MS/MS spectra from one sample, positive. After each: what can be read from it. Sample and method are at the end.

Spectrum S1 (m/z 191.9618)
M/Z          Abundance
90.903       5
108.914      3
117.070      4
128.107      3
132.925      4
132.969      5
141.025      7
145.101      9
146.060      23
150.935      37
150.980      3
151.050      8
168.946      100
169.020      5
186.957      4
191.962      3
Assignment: Likely iron adduct ion: FeC3H7N3OCl+. Confidence 0.85. RT = 344 s

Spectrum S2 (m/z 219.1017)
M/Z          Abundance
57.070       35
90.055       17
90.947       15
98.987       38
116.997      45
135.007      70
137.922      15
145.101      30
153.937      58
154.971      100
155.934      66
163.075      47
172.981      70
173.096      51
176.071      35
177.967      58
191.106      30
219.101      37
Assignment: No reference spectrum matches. Formula: undetermined. Neutral losses: CO to 191.106, CH2O2 to 173.096, C2H2O3 to 145.101. By mass alone: 145.101 C11H13+, 57.070 C4H9+. RT = 399 s

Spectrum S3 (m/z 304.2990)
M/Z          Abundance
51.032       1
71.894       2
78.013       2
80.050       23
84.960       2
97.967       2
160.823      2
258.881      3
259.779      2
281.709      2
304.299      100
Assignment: The ion is C21H38N+. Likely class: Pyridines and derivatives. A better scan would help confirm this. Confidence 0.93. RT = 408 s

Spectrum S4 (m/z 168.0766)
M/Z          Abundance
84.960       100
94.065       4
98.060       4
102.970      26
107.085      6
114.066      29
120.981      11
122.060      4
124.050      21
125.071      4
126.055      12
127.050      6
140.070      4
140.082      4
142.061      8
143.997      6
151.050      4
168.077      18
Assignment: Best ion formula, uncertain: C7H10N3O2+. RT = 298 s

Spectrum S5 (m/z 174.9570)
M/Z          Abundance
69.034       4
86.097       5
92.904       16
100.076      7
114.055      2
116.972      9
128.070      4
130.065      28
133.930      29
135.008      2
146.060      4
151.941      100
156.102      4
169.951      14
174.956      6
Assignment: Likely inorganic or metal-containing ion. A better scan would help confirm this. Confidence 0.70. RT = 452 s

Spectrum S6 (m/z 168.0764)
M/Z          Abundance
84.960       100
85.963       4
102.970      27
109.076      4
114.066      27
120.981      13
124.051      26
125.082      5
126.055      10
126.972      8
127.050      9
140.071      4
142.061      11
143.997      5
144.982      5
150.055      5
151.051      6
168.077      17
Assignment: Best ion formula, uncertain: C7H10N3O2+. RT = 394 s

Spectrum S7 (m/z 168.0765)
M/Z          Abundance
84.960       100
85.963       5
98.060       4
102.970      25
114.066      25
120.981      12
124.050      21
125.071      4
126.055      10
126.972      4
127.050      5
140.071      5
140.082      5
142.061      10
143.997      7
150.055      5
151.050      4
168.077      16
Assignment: Best ion formula, uncertain: C7H10N3O2+. RT = 331 s

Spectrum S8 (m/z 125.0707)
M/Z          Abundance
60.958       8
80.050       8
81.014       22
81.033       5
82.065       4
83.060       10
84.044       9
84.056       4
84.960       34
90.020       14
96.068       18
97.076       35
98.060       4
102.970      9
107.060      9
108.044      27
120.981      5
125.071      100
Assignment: Ion C6H9N2O+, likely [M+H]+ of C6H8N2O; structure open. Confidence 0.81. RT = 389 s

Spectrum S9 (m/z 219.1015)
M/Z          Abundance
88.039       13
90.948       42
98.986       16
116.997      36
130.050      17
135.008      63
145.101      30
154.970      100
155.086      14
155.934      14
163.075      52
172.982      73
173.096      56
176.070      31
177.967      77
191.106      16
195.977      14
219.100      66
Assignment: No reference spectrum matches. Formula: undetermined. Neutral losses: CO to 191.106, CH2O2 to 173.096, CH2O2 + H2O to 155.086, C2H2O3 to 145.101. By mass alone: 155.086 C12H11+, 145.101 C11H13+. RT = 359 s

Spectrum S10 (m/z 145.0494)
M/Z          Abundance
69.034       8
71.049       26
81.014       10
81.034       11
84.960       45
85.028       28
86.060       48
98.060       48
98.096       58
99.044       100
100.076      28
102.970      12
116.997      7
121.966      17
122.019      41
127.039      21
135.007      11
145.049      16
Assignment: The ion is C6H9O4+. Much of the strong signal is not assigned to this ion. RT = 296 s

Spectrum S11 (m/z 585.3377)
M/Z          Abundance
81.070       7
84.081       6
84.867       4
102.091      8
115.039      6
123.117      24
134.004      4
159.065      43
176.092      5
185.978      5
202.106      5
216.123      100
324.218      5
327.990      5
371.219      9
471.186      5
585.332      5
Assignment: Best ion formula, uncertain: C29H49N2O10+. Confidence 0.58. RT = 295 s

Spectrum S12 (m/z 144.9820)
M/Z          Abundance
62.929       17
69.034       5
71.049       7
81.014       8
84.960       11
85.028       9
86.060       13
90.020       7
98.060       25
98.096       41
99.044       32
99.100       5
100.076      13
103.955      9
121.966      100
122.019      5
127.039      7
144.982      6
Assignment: Likely inorganic or metal-containing ion. A better scan would help confirm this. Confidence 0.78. RT = 411 s

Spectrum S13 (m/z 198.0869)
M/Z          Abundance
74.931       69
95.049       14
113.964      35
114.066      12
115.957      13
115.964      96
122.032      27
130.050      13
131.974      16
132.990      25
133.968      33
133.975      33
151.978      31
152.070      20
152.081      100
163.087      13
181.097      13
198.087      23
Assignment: Best ion formula, uncertain: C8H12N3O3+. Much of the strong signal is not assigned to this ion. RT = 398 s

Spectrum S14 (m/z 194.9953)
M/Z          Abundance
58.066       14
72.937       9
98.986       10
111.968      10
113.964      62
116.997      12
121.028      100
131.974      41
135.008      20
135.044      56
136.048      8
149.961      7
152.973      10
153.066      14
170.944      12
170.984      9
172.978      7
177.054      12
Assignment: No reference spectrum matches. Formula: undetermined. RT = 343 s

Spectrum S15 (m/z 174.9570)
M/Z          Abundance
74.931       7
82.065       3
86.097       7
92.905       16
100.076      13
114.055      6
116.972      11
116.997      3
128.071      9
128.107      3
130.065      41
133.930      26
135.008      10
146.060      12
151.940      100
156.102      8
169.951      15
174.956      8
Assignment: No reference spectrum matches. Formula: undetermined. RT = 422 s

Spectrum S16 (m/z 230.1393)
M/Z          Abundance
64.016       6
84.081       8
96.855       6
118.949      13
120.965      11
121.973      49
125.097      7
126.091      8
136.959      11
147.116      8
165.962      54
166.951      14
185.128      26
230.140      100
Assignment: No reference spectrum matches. Formula: undetermined. Neutral losses: C6H10O4 to 84.081. By mass alone: 126.091 C7H12NO+, 125.097 C8H13O+, 84.081 C5H10N+. RT = 446 s

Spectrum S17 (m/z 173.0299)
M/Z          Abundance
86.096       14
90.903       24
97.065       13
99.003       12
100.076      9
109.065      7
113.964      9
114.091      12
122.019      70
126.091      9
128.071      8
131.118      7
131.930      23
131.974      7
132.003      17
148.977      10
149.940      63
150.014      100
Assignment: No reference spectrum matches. Formula: undetermined. RT = 316 s

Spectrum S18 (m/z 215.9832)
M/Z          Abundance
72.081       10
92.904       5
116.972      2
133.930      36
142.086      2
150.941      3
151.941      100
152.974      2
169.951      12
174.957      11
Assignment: Likely inorganic or metal-containing ion. Confidence 0.80. RT = 469 s

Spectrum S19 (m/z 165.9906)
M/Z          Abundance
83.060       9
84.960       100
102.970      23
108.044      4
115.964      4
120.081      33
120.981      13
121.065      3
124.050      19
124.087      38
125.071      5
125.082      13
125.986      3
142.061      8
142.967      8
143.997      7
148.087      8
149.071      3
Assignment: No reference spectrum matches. Formula: undetermined. RT = 445 s

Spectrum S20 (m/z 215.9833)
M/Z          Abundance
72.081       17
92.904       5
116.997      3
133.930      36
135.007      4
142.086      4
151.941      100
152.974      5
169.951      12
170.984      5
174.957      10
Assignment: Likely inorganic or metal-containing ion. Confidence 0.80. RT = 438 s

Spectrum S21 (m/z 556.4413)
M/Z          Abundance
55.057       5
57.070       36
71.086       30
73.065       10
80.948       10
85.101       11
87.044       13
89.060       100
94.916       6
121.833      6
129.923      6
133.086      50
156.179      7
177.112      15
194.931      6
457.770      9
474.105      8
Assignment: [M+NH4]+ of C28H58O9; probably Octaethylene glycol monododecyl ether, CCCCCCCCCCCCOCCOCCOCCOCCOCCOCCOCCOCCO or a near isomer. Likely class: Organooxygen compounds. Confidence 0.73. RT = 417 s.
Chance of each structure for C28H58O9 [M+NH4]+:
Octaethylene glycol monododecyl ether, CCCCCCCCCCCCOCCOCCOCCOCCOCCOCCOCCOCCO: 0.73
other: 0.27

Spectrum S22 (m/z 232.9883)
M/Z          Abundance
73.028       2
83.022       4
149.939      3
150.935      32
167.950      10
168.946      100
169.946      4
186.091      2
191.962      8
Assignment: Likely inorganic or metal-containing ion. Confidence 0.80. RT = 438 s

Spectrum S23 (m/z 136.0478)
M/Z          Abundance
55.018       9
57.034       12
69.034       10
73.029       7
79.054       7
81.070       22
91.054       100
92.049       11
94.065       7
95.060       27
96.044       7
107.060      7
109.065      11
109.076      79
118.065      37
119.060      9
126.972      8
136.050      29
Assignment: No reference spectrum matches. Formula: undetermined. By mass alone: 81.070 C6H9+, 69.034 C4H5O+, 57.034 C3H5O+. RT = 464 s

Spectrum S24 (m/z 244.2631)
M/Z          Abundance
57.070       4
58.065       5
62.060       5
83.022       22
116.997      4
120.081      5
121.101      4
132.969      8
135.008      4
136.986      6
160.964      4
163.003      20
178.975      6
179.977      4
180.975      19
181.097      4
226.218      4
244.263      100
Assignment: Ion C15H34NO+, likely [M+H]+ of C15H33NO; structure open. RT = 319 s

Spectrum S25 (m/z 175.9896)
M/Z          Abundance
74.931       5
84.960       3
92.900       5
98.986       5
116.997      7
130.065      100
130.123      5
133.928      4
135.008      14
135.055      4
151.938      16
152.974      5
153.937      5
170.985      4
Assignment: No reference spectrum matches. Formula: undetermined. RT = 343 s

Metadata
MS platform: Q Exactive
Study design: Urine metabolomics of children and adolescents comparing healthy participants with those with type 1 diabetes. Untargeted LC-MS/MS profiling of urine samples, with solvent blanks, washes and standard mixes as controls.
Method: C18 RP-UHPLC positive mode, Q Exactive
Run type: blank
Title: SEED Grants - - Urine
